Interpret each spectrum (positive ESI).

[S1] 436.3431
Vs [> 60 %]: 153.0910 [C9H13O2+], 209.1536 [C13H21O2+] | M [5–25 %]: 95.0856 [C7H11+], 107.0854 [C8H11+], 175.1479 [C13H19+], 193.1586 [C13H21O+], 228.1958 [C13H26NO2+], 436.3445 [C26H46NO4+ precursor] | W [≤ 5 %]: 81.0699, 97.1012, 105.0699, 109.1013 [C8H13+], 111.1166, 114.0914, 119.0857, 121.1011, 167.1065, 211.1697
Annotation: Tentative composition C26H46NO4+. (p = 0.77). Elutes at 6.3 min.

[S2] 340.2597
Vs [> 60 %]: 322.2490 [C18H32N3O2+ (H2O lost)], 340.2603 [C18H34N3O3+ precursor] | S [25–60 %]: 114.0913 [C6H12NO+], 209.1649 [C12H21N2O+ (C6H13NO2 lost)] | M [5–25 %]: 81.0700 [C6H9+], 95.0856 [C7H11+], 96.0808 [C6H10N+], 97.1012 [C7H13+], 113.1073 [C6H13N2+], 186.1488 [C10H20NO2+ (C8H14N2O lost)], 226.1917 [C12H24N3O+ (C6H10O2 lost)], 227.1756 [C12H23N2O2+ (C6H11NO lost)] | W [≤ 5 %]: 83.0856 [C6H11+], 109.1013, 111.1169, 133.1011, 154.1230, 228.1599
Annotation: [M+H]+ of C18H33N3O3; a weak lead is O=C1CCCCCNC(=O)CCCCCNC(=O)CCCCCN1 or something close to it. (p = 0.52). Elutes at 6.4 min.
Candidates for C18H33N3O3 [M+H]+, with the chance of each: O=C1CCCCCNC(=O)CCCCCNC(=O)CCCCCN1: 0.43 | none of these: 0.57

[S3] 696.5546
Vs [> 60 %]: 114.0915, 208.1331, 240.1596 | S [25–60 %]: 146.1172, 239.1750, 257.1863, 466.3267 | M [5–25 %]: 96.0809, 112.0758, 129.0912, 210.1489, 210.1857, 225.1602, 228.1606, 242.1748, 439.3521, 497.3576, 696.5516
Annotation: Low-mass fragments fit 129.0912 C7H13O2+, 114.0915 C6H12NO+, 112.0758 C6H10NO+, 96.0809 C6H10N+. Elutes at 6.4 min.

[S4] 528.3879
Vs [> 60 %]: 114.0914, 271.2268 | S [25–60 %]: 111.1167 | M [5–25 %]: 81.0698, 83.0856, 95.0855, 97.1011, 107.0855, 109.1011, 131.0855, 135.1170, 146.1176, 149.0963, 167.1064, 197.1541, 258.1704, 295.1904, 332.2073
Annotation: Candidate ion formulas, none certain: C29H54NO7+, score 0.46. Low-mass fragments fit 149.0963 C10H13O+, 146.1176 C7H16NO2+, 135.1170 C10H15+, 131.0855 C10H11+, 114.0914 C6H12NO+, 111.1167 C8H15+, 109.1011 C8H13+, 107.0855 C8H11+, 97.1011 C7H13+, 95.0855 C7H11+, 83.0856 C6H11+, 81.0698 C6H9+. Elutes at 6.4 min.

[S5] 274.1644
Vs [> 60 %]: 114.0914 [C6H12NO+ (C7H12O4 lost)] | M [5–25 %]: 96.0808 [C6H10N+ (C7H14O5 lost)], 129.0910 [C7H13O2+ (C6H11NO3 lost)], 206.1175 [C12H16NO2+ (CH8O3 lost)], 210.1122 [C11H16NO3+ (C2H8O2 lost)], 224.1281 [C12H18NO3+ (CH6O2 lost)], 228.1595 [C12H22NO3+ (CH2O2 lost)], 242.1387 [C12H20NO4+ (CH4O lost)], 256.1544 [C13H22NO4+ (H2O lost)], 274.1636 [C13H24NO5+ precursor] | W [≤ 5 %]: 100.0755, 101.0599, 111.0443 [C6H7O2+ (C7H17NO3 lost)], 114.0552, 129.0548, 178.1223, 214.1441 [C11H20NO3+ (C2H4O2 lost)], 228.1233
Annotation: [M+H]+ of C13H23NO5; a weak lead is 6-[(6-methoxy-6-oxohexyl)amino]-6-oxohexanoic acid, COC(=O)CCCCCNC(=O)CCCCC(=O)O or something close to it. (p = 0.51). Elutes at 6.4 min.
Candidates for C13H23NO5 [M+H]+, with the chance of each: 6-[(6-methoxy-6-oxohexyl)amino]-6-oxohexanoic acid, COC(=O)CCCCCNC(=O)CCCCC(=O)O: 0.18 | O=C(O)CCCCCNC(=O)CCCCCC(=O)O (in silico): 0.04 | none of these: 0.78

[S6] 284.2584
Vs [> 60 %]: 177.1638, 212.2009 [C13H26NO+ (C4H8O lost)] | S [25–60 %]: 83.0857 [C6H11+], 95.0855 [C7H11+ (C10H23NO2 lost)], 97.1012 [C7H13+ (C10H21NO2 lost)], 121.1012 [C9H13+ (C8H21NO2 lost)], 195.1742 [C13H23O+ (C4H11NO lost)] | M [5–25 %]: 81.0700 [C6H9+], 93.0699 [C7H9+ (C10H25NO2 lost)], 97.0648 [C6H9O+ (C11H25NO lost)], 100.0757 [C5H10NO+ (C12H24O lost)], 107.0854 [C8H11+ (C9H23NO2 lost)], 109.1014 [C8H13+ (C9H21NO2 lost)], 111.0805 [C7H11O+ (C10H23NO lost)], 111.1167 [C8H15+ (C9H19NO2 lost)], 114.0914 [C6H12NO+ (C11H22O lost)], 135.1166 [C10H15+ (C7H19NO2 lost)], 228.1385
Annotation: Tentative composition C17H34NO2+. (p = 0.89). Elutes at 6.4 min.

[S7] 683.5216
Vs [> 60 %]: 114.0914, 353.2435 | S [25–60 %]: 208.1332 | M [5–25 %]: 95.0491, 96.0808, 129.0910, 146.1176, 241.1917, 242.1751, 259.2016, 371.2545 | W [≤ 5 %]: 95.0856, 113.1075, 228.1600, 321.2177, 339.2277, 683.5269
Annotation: Candidate ion formulas, none certain: C38H71N2O8+, score 0.21. Low-mass fragments fit 146.1176 C7H16NO2+, 129.0910 C7H13O2+, 114.0914 C6H12NO+, 96.0808 C6H10N+, 95.0491 C6H7O+. Elutes at 6.4 min.

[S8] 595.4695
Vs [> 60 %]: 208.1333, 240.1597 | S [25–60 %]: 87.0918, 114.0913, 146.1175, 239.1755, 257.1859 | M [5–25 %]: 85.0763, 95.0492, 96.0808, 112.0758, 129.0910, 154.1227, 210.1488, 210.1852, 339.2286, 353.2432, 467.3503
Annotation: Candidate ion formulas, none certain: C34H63N2O6+, score 0.20. Low-mass fragments fit 154.1227 C9H16NO+, 146.1175 C7H16NO2+, 129.0910 C7H13O2+, 114.0913 C6H12NO+, 112.0758 C6H10NO+, 96.0808 C6H10N+, 95.0492 C6H7O+, 87.0918 C4H11N2+, 85.0763 C4H9N2+. Elutes at 6.5 min.

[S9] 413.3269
Vs [> 60 %]: 111.1168 [C8H15+], 197.1536 [C12H21O2+] | S [25–60 %]: 155.1431 [C10H19O+] | M [5–25 %]: 83.0856 [C6H11+], 95.0855 [C7H11+], 97.0648 [C6H9O+], 99.1168 [C7H15+], 125.0962 [C8H13O+], 137.1323 [C10H17+], 141.0909 [C8H13O2+], 169.1588 [C11H21O+], 181.1587 [C12H21O+], 215.1643 [C12H23O3+ (C12H22O2 lost)], 325.2736 [C20H37O3+ (C4H8O2 lost)] | W [≤ 5 %]: 99.0804, 113.0962, 114.0914, 123.0804 [C8H11O+]
Annotation: Tentative composition C24H45O5+. Another ion of the same compound would help confirm this. (p = 0.75). Elutes at 6.5 min.

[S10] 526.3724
Vs [> 60 %]: 237.1122 [C13H17O4+] | S [25–60 %]: 111.1168 [C8H15+], 209.1173 [C12H17O3+], 293.1748 [C17H25O4+], 311.1854 [C17H27O5+] | M [5–25 %]: 153.0910 [C9H13O2+], 154.1228 [C9H16NO+], 181.0496 [C9H9O4+], 209.1507, 255.1226 [C13H19O5+], 421.2945 [C25H41O5+ (C4H11NO2 lost)] | W [≤ 5 %]: 89.0597, 114.0912, 153.0547 [C8H9O3+], 191.1066 [C12H15O2+], 199.1696 [C12H23O2+], 219.1019, 265.1809
Annotation: Likely formula C29H48O7 ([M+NH4]+, ion C29H52NO7+). (p = 0.85). Elutes at 6.5 min.

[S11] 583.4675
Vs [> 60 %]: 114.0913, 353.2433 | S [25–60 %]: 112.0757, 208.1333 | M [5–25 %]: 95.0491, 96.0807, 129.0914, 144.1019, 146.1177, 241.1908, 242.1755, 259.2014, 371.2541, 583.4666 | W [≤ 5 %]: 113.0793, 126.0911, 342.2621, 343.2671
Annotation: Candidate ion formulas, none certain: C33H63N2O6+, score 0.47. Low-mass fragments fit 146.1177 C7H16NO2+, 144.1019 C7H14NO2+, 129.0914 C7H13O2+, 114.0913 C6H12NO+, 112.0757 C6H10NO+, 96.0807 C6H10N+, 95.0491 C6H7O+. Elutes at 6.5 min.

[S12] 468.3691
Vs [> 60 %]: 114.0913 [C6H12NO+] | S [25–60 %]: 258.1700 [C13H24NO4+] | M [5–25 %]: 146.1174 [C7H16NO2+], 219.1747 [C15H23O+], 304.1913 | W [≤ 5 %]: 81.0701, 95.0856 [C7H11+], 109.1013, 111.0804, 111.1167, 112.0757, 129.0912, 139.0755, 297.2410, 387.3285, 415.3208, 433.3308, 468.3623
Annotation: Tentative composition C27H50NO5+. (p = 0.59). Elutes at 6.5 min.
Candidates for C27H49NO5 [M+H]+, with the chance of each: CCCCCCCCCCCCCC(CC1OC(=O)C1CCCCCC)OC(=O)CNC=O: 0.09 | CCCCCCCCCCCCCC(CC1OC(=O)C1CC)OC(=O)C(CC(C)C)NC=O: 0.05 | CCCCCCCCCC(CC1OC(=O)C1CCCCCC)OC(=O)C(CC(C)C)NC=O: 0.04 | CCCCCCCCCCCC(CC1OC(=O)C1CCCC)OC(=O)C(CC(C)C)NC=O: 0.04 | none of these: 0.78

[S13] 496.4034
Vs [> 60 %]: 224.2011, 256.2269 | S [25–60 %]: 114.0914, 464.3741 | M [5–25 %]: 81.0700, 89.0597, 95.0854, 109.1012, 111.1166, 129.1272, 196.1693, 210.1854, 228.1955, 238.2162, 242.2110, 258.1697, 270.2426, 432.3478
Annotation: Low-mass fragments fit 114.0914 C6H12NO+, 111.1166 C8H15+, 109.1012 C8H13+, 95.0854 C7H11+, 89.0597 C4H9O2+, 81.0700 C6H9+. Elutes at 6.6 min.

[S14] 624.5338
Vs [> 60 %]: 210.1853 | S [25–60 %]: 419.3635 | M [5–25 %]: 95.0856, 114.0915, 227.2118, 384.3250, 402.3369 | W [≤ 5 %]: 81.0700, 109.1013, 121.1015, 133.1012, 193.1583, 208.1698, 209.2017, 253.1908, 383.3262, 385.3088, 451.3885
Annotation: Low-mass fragments fit 114.0915 C6H12NO+, 95.0856 C7H11+. Elutes at 6.6 min.

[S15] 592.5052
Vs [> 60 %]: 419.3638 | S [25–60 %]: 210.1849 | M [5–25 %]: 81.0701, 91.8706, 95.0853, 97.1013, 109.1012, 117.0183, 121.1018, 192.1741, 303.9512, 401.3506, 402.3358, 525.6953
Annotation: Candidate ion formulas, none certain: C35H66N3O4+, score 0.29; C33H71NO5P+, score 0.12. Low-mass fragments fit 121.1018 C9H13+, 109.1012 C8H13+, 97.1013 C7H13+, 95.0853 C7H11+, 81.0701 C6H9+. Elutes at 6.6 min.

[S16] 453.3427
Vs [> 60 %]: 226.2161 [C14H28NO+], 435.3325 [C24H43N4O3+ (H2O lost)], 453.3439 [C24H45N4O4+ precursor] | S [25–60 %]: 114.0912 [C6H12NO+], 209.1651 [C12H21N2O+], 322.2490 [C18H32N3O2+ (C6H13NO2 lost)] | M [5–25 %]: 95.0856 [C7H11+], 96.0805 [C6H10N+], 111.1169 [C8H15+], 196.1687 [C12H22NO+], 210.1852 [C13H24NO+], 211.1886, 226.1921 [C12H24N3O+], 228.1599 [C12H22NO3+], 239.1844, 240.2328 [C15H30NO+], 242.2113 [C14H28NO2+], 243.2151
Annotation: Tentative composition C24H45N4O4+. (p = 0.57). Elutes at 6.6 min.

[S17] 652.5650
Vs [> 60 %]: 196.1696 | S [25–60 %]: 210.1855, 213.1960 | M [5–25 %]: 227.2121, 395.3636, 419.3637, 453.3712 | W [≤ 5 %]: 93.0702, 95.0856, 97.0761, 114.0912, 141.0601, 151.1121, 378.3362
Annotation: Candidate ion formulas, none certain: C38H74N3O5+, score 0.09. Elutes at 6.6 min.

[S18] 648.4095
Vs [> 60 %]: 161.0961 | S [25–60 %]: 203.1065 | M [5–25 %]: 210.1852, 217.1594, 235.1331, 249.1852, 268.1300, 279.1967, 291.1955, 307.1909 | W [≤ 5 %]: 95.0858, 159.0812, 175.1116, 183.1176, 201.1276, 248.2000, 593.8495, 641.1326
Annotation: Candidate ion formulas, none certain: C36H58NO9+, score 0.50. Elutes at 6.7 min.

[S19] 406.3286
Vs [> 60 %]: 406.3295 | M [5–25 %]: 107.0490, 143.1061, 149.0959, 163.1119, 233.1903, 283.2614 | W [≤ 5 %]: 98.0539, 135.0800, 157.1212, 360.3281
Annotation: Ion formula C23H45NNaO3+; adduct and structure open. Another ion of the same compound would help confirm this. Elutes at 6.8 min.

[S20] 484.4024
Vs [> 60 %]: 109.1012 [C8H13+], 172.1332 [C9H18NO2+], 173.1173 [C9H17O3+] | S [25–60 %]: 155.1066 [C9H15O2+], 257.2115 [C15H29O3+] | M [5–25 %]: 81.0700 [C6H9+], 83.0857 [C6H11+], 95.0855 [C7H11+], 97.1012 [C7H13+], 111.1171 [C8H15+], 114.0913 [C6H12NO+], 119.0855 [C9H11+], 133.1012 [C10H13+], 137.0957 [C9H13O+], 175.1484 [C13H19+], 228.1960 [C13H26NO2+] | W [≤ 5 %]: 123.1168 [C9H15+], 299.2592 [C18H35O3+ (C10H19NO2 lost)]
Annotation: Likely formula C28H53NO5 ([M+H]+, ion C28H54NO5+). (p = 0.71). Elutes at 6.8 min.

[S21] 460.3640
Vs [> 60 %]: 111.0440 [C6H7O2+], 129.0546 [C6H9O3+], 161.0807 [C7H13O4+] | S [25–60 %]: 95.0855 [C7H11+], 115.0752 [C6H11O2+], 127.1116 [C8H15O+], 143.0703 [C7H11O3+], 283.1905, 299.2220 [C17H31O4+ (C8H19NO2 lost)] | M [5–25 %]: 81.0700 [C6H9+], 83.0493 [C5H7O+], 101.0596 [C5H9O2+], 111.1170 [C8H15+], 129.1272 [C8H17O+], 137.1325 [C10H17+], 147.0656 [C6H11O4+], 267.1960, 315.2162 [C17H31O5+ (C8H19NO lost)]
Annotation: Likely formula C25H46O6 ([M+NH4]+, ion C25H50NO6+). (p = 0.86). Elutes at 6.8 min.

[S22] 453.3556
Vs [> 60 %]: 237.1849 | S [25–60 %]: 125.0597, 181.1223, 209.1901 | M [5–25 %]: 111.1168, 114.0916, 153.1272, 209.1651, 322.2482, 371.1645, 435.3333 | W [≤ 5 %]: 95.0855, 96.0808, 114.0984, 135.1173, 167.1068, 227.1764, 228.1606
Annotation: Low-mass fragments fit 125.0597 C7H9O2+, 114.0916 C6H12NO+, 111.1168 C8H15+. Elutes at 6.9 min.

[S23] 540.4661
Vs [> 60 %]: 163.1119 [C11H15O+], 219.1745 [C15H23O+] | M [5–25 %]: 89.0597, 119.0854 [C9H11+], 123.0806 [C8H11O+], 135.0805 [C9H11O+], 151.0965 [C6H15O4+], 161.0960 [C11H13O+], 180.1381 [C11H18NO+] | W [≤ 5 %]: 105.0698, 114.0915, 121.0653, 133.0854, 135.1171, 149.0960, 256.2630, 305.2687 [C17H37O4+]
Annotation: Tentative composition C32H62NO5+. (p = 0.59). Elutes at 6.9 min.
Candidates for C32H58O5 [M+NH4]+, with the chance of each: CCCCCCCCCCCOCCOCCOCCOCc1cc(C(C)(C)C)c(O)c(C(C)(C)C)c1 (in silico): 0.13 | none of these: 0.87

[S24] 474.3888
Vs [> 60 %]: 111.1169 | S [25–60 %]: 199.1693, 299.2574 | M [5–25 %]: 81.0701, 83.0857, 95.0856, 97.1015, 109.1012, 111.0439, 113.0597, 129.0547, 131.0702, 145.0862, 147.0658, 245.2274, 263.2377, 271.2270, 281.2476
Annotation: Candidate ion formulas, none certain: C25H52N3O5+, score 0.14. Low-mass fragments fit 145.0862 C7H13O3+, 131.0702 C6H11O3+, 129.0547 C6H9O3+, 113.0597 C6H9O2+, 111.1169 C8H15+, 111.0439 C6H7O2+, 109.1012 C8H13+, 97.1015 C7H13+, 95.0856 C7H11+, 83.0857 C6H11+, 81.0701 C6H9+. Elutes at 7.0 min.

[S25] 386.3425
Vs [> 60 %]: 187.1483 [C14H19+ (C12H25NO lost)] | S [25–60 %]: 204.1749 [C14H22N+ (C12H22O lost)] | M [5–25 %]: 93.0700 [C7H9+], 107.0856 [C8H11+], 110.0966 [C7H12N+], 114.0914 [C6H12NO+], 131.0854 [C10H11+], 145.1012 [C11H13+], 159.1170 [C12H15+], 161.1327 [C12H17+], 200.2009 [C12H26NO+ (C14H18 lost)], 386.3443 [C26H44NO+ precursor] | W [≤ 5 %]: 81.0702, 95.0854, 105.0699, 227.1768, 242.1753, 258.1711
Annotation: Tentative composition C26H44NO+. (p = 0.81). Elutes at 7.1 min.
Candidates for C26H43NO [M+H]+, with the chance of each: 25-azavitamin D3, C=C1CCC(O)CC1=CC=C1CCCC2(C)C1CCC2C(C)CCCN(C)C: 0.16 | CC(C1CCCCN1)C1CCC2C3CC=C4CC(O)CCC4(C)C3CCC12C: 0.06 | C=CC1(C)CC=C2C(CCC3C(C)(C(=O)NCCCCCC)CCCC23C)C1: 0.05 | none of these: 0.73

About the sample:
Source given for the study: environmental samples
Instrument: Q Exactive
Run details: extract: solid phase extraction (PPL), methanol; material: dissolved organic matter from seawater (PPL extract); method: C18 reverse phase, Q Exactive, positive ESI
Data set: Lab ETNP 2017 and 2018
